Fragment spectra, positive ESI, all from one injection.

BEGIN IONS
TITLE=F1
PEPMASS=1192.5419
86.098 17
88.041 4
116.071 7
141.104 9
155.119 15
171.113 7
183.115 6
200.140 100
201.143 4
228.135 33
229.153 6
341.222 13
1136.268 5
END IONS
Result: By mass alone: 116.071 C5H10NO2+, 86.098 C5H12N+. Often a marker: 86.098 (leucine or isoleucine immonium); isomers are possible. It comes off at 5.4 min.

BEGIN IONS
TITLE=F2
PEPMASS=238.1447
109.067 7
136.113 23 C9H14N+
148.076 17 C9H10NO+ (loss of C4H10O2)
178.123 100 C11H16NO+ (loss of C2H4O2)
179.128 5
238.143 12 C13H20NO3+ precursor
END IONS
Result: C13H20NO3+; most likely C13H19NO3 as [M+H]+. No structure assigned. Confidence 0.85. It comes off at 5.5 min.

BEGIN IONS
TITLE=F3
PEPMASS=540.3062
86.097 6 C5H12N+
95.086 5 C7H11+
146.983 100 C2H5NaO4P+
164.994 7 C2H7NaO5P+
335.260 70
336.264 12
357.239 9
481.233 53 C23H39NaO7P+ (loss of C3H9N)
482.235 17
540.306 22 C26H48NNaO7P+ precursor
END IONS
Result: C26H48NNaO7P+; most likely C26H48NO7P as [M+Na]+. No structure assigned. Class: Glycerophospholipids. A better scan would help confirm this. Confidence 0.89. It comes off at 6.4 min.

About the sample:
Organism or sample type: Solanum lycopersicum
Mass spectrometer: maXis
Run details: material: tomato fruit; treatment: fresh; strain: cherry tomato; setting: Home Garden; method: C18 reverse phase, positive ESI, maXis Impact; extract: ethanol-water (19:1); organic: yes
Project: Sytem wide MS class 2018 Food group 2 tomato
